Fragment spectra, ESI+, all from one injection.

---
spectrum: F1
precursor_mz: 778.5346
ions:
  - [146.981, 49, "C2H5NaO4P+"]
  - [163.069, 6]
  - [164.992, 10, "C2H7NaO5P+"]
  - [184.072, 100]
  - [191.065, 7]
  - [365.140, 7]
  - [573.482, 25, "C35H66NaO4+"]
  - [575.481, 9, "C40H63O2+"]
  - [595.470, 67]
  - [596.468, 21]
  - [677.375, 7]
  - [719.459, 42, "C39H69NaO8P+ (loss of C3H9N)"]
  - [720.465, 19, "C39H70NaO8P+•"]
  - [721.462, 15, "C38H69NNaO8P+•"]
  - [722.477, 8]
  - [775.482, 11]
  - [776.474, 8]
  - [778.537, 44, "C42H78NNaO8P+ precursor"]
Interpretation: Ion formula probably C42H78NNaO8P+. Class: Glycerophospholipids. Retention time: 578 s.

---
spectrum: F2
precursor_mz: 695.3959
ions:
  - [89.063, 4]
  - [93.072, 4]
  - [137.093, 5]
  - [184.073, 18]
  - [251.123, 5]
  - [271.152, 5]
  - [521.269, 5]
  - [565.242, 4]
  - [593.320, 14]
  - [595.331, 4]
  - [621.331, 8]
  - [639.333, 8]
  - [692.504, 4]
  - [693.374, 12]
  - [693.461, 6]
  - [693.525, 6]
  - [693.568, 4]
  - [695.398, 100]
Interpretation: Precursor loses C4H8 to 639.333. Retention time: 579 s.

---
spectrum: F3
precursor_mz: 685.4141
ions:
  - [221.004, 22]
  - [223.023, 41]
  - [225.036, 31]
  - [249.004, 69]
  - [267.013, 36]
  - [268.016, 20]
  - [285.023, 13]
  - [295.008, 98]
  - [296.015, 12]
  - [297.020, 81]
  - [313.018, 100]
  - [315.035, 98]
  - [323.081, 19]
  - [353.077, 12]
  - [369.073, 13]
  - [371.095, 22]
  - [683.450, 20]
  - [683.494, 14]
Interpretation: Unknown. Retention time: 580 s.

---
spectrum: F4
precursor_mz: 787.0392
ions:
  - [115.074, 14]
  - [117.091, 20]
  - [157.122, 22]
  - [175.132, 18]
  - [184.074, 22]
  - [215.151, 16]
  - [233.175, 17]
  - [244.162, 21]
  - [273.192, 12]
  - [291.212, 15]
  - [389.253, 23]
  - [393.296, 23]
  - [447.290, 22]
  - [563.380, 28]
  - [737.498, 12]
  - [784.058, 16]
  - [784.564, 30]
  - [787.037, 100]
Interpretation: Small ions: 157.122 C9H17O2+, 117.091 C6H13O2+. Retention time: 586 s.

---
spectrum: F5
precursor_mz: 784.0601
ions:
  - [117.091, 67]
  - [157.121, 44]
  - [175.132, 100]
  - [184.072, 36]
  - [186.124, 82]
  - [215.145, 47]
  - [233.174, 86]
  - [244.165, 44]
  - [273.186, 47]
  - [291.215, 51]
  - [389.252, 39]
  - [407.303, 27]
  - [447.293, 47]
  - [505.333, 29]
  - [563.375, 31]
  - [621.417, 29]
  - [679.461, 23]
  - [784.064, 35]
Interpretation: Small ions: 117.091 C6H13O2+. Retention time: 589 s.

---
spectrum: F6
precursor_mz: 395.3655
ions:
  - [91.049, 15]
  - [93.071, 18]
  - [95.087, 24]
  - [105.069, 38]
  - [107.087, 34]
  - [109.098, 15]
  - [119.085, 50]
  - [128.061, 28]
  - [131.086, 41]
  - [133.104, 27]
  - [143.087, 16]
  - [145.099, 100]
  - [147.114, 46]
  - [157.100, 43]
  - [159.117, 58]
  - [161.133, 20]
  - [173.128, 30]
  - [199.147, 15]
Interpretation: Ion formula probably C29H47+. Retention time: 592 s.

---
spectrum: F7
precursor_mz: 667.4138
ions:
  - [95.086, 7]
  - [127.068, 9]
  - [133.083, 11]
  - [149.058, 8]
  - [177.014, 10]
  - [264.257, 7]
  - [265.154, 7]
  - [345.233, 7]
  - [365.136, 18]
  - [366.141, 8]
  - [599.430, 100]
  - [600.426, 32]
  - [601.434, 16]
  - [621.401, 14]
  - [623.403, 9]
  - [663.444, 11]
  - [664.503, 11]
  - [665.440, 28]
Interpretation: Ion formula probably C38H60NaO8+. This scan alone may not settle the call. Retention time: 593 s.

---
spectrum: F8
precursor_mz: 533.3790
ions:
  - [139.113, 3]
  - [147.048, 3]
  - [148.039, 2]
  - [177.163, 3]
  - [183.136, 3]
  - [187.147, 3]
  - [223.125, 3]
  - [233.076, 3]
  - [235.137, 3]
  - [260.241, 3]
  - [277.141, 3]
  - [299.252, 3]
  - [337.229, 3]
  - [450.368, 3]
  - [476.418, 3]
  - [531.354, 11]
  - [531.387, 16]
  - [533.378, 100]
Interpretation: Ion formula probably C30H54NaO6+. This ion alone may not settle the call. Retention time: 599 s.

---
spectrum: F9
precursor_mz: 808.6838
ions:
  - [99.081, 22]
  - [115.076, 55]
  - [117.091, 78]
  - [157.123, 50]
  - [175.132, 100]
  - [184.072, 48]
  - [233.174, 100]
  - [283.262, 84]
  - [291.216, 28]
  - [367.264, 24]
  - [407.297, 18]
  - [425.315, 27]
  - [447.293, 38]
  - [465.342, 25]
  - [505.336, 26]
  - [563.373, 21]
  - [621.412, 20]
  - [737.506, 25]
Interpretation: Small ions: 117.091 C6H13O2+. Retention time: 602 s.

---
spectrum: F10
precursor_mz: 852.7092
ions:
  - [184.074, 12]
  - [189.112, 8, "C9H17O4+"]
  - [229.125, 7]
  - [283.262, 100, "C18H35O2+"]
  - [284.265, 20]
  - [534.376, 11, "C31H52NO6+"]
  - [566.430, 7]
  - [652.593, 8]
  - [653.499, 7]
  - [681.477, 7]
  - [795.560, 7]
  - [815.565, 8]
  - [816.063, 8]
  - [816.552, 11]
  - [849.460, 8]
  - [849.584, 10]
  - [850.588, 10]
  - [852.704, 13, "C54H94NO6+ precursor"]
Interpretation: Ion formula probably C54H94NO6+. Retention time: 602 s.

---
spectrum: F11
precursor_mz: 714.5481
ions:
  - [184.073, 14, "C9H12O4+•"]
  - [189.113, 10]
  - [227.126, 35, "C12H19O4+"]
  - [250.252, 11, "C17H32N+"]
  - [262.252, 100, "C18H32N+"]
  - [263.257, 13]
  - [280.262, 11, "C18H34NO+"]
  - [397.218, 16]
  - [413.281, 10]
  - [415.228, 14]
  - [511.392, 15]
  - [516.476, 29, "C34H62NO2+"]
  - [518.477, 13, "C30H64NO5+"]
  - [534.484, 17, "C34H64NO3+"]
  - [575.494, 8]
  - [681.488, 8]
  - [696.524, 8]
  - [711.534, 10]
Interpretation: A weak lead: HexCer 34:2;O3, C40H75NO9, [M+H]+. Retention time: 604 s.

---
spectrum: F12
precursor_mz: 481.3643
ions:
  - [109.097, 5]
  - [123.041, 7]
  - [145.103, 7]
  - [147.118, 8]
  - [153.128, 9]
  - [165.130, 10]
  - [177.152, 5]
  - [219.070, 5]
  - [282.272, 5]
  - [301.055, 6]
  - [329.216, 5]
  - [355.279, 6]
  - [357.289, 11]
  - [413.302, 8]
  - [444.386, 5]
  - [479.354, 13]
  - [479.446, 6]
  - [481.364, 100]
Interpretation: Ion formula probably C30H50NaO3+. This ion alone may not settle the call. Retention time: 605 s.

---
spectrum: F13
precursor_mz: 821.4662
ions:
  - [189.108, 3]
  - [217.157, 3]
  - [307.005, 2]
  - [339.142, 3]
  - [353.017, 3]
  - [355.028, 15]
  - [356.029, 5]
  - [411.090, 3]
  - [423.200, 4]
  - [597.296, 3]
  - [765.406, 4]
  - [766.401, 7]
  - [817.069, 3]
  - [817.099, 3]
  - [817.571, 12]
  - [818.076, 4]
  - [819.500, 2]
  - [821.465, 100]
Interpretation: Ion formula probably C42H70NaO14+. This scan alone may not settle the call. Retention time: 607 s.

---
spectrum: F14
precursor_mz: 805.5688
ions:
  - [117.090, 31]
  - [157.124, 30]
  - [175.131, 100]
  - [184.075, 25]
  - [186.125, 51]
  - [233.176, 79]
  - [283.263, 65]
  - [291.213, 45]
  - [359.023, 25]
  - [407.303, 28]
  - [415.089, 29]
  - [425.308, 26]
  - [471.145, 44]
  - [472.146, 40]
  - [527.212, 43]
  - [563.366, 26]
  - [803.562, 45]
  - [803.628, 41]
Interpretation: Ion formula probably C42H82N2O10P+. Retention time: 608 s.

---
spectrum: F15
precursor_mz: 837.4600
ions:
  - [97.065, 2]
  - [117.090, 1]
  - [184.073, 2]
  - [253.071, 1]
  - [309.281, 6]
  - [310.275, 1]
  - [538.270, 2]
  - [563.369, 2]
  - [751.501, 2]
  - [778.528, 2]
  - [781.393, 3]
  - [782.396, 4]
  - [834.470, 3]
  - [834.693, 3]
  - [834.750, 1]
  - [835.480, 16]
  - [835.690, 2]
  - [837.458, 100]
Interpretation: Small ions: 97.065 C6H9O+. Retention time: 608 s.

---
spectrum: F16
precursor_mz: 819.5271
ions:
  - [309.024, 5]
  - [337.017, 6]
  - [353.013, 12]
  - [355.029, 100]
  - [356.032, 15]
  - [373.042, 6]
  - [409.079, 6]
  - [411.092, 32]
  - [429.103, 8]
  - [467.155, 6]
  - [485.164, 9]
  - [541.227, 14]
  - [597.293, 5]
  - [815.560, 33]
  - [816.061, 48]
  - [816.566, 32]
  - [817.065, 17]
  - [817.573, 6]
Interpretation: Ion formula probably C42H76NO14+. What was isolated is the M+1 isotope of that ion. Retention time: 609 s.

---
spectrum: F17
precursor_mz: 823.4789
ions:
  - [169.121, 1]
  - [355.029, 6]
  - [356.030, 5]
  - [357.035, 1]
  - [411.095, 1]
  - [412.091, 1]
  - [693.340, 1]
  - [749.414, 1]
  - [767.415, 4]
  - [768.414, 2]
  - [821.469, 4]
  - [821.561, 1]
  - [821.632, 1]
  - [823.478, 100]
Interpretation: Ion formula probably C42H72NaO14+. This scan alone may not settle the call. Retention time: 610 s.

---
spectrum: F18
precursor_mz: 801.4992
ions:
  - [115.074, 22]
  - [117.093, 11]
  - [157.120, 11]
  - [175.131, 11]
  - [185.152, 8, "C11H21O2+"]
  - [262.250, 10]
  - [263.015, 9]
  - [265.035, 9, "C12H9O7+"]
  - [355.028, 100, "C14H11O11+"]
  - [356.029, 8]
  - [389.251, 8, "C20H37O7+"]
  - [411.089, 27, "C18H19O11+"]
  - [505.335, 7, "C26H49O9+"]
  - [621.416, 11]
  - [736.542, 8]
  - [737.484, 8, "C41H69O11+ (loss of CH2O2 + H2O)"]
  - [798.563, 9]
  - [799.553, 10]
Interpretation: Ion formula probably C42H73O14+. This scan alone may not settle the call. Retention time: 610 s.

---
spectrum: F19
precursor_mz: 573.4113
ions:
  - [100.105, 4]
  - [135.122, 4]
  - [153.126, 6]
  - [211.168, 4, "C13H23O2+"]
  - [277.216, 5, "C18H29O2+"]
  - [283.262, 5, "C18H35O2+"]
  - [315.183, 4]
  - [317.171, 100, "C17H26NaO4+"]
  - [317.257, 8]
  - [318.175, 28]
  - [319.186, 25, "C17H28NaO4+"]
  - [337.100, 8]
  - [415.266, 5]
  - [505.400, 4]
  - [571.049, 6]
  - [571.426, 5]
  - [571.452, 7]
  - [573.409, 32, "C33H58NaO6+ precursor"]
Interpretation: Ion formula probably C33H58NaO6+. Retention time: 616 s.

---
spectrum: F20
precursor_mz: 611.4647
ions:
  - [107.085, 7, "C8H11+"]
  - [123.118, 5]
  - [135.076, 5]
  - [159.118, 6]
  - [187.114, 5]
  - [199.143, 5]
  - [219.175, 5]
  - [274.220, 6]
  - [285.219, 5]
  - [301.168, 5]
  - [405.346, 15]
  - [423.361, 100, "C30H47O+"]
  - [424.370, 34, "C30H48O+•"]
  - [425.368, 10]
  - [575.471, 5]
  - [608.425, 5]
  - [608.466, 5]
  - [609.455, 12]
Interpretation: Ion formula probably C39H63O5+. This scan alone may not settle the call. Retention time: 618 s.

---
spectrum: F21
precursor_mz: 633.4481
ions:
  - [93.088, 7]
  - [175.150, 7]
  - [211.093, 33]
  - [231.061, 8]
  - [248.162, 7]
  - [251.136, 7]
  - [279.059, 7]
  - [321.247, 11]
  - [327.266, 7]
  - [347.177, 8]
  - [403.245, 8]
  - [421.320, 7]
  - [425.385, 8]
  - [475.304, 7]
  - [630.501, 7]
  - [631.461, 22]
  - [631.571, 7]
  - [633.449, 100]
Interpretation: Ion formula probably C39H62NaO5+. This ion alone may not settle the call. Retention time: 618 s.

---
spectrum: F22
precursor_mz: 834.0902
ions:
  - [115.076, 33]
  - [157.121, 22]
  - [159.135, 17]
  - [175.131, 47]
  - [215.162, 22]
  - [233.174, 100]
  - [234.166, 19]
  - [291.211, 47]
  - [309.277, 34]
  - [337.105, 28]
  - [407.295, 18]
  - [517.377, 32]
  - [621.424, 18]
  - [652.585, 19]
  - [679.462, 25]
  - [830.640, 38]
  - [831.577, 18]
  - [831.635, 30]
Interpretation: Not annotated. Retention time: 621 s.

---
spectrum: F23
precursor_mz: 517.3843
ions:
  - [107.087, 5]
  - [108.123, 5]
  - [109.106, 6]
  - [125.096, 4, "C8H13O+"]
  - [125.131, 5]
  - [127.058, 4]
  - [127.077, 6]
  - [133.101, 5, "C10H13+"]
  - [136.115, 4]
  - [163.147, 4, "C12H19+"]
  - [171.136, 4]
  - [217.119, 5, "C12H18NaO2+"]
  - [221.111, 7]
  - [233.113, 100, "C12H18NaO3+"]
  - [234.120, 9]
  - [235.130, 76, "C12H20NaO3+"]
  - [261.142, 6]
  - [517.385, 26, "C30H54NaO5+ precursor"]
Interpretation: Ion formula probably C30H54NaO5+. This ion alone may not settle the call. Retention time: 622 s.

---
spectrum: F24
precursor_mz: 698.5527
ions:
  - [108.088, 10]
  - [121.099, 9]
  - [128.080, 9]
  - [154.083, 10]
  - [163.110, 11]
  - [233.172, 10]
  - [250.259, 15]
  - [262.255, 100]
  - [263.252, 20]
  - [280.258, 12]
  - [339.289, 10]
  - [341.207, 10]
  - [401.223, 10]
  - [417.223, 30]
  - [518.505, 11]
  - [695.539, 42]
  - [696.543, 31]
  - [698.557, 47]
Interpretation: Ion formula probably C40H76NO8+. Retention time: 624 s.

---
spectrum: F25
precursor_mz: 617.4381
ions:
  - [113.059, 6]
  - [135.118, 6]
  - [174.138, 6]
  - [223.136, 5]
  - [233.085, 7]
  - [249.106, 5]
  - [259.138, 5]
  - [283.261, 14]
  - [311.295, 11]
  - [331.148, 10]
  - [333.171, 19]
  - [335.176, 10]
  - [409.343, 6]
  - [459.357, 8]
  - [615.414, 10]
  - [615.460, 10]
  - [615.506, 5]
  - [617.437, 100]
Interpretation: Ion formula probably C35H62NaO7+. This ion alone may not settle the call. Retention time: 627 s.

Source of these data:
Species: Homo sapiens
Instrument: maXis
Study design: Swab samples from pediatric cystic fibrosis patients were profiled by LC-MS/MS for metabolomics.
Sample: method: maXis LC-MS/MS; clinical group: pediatric cystic fibrosis
Study: Pediatric CF samples
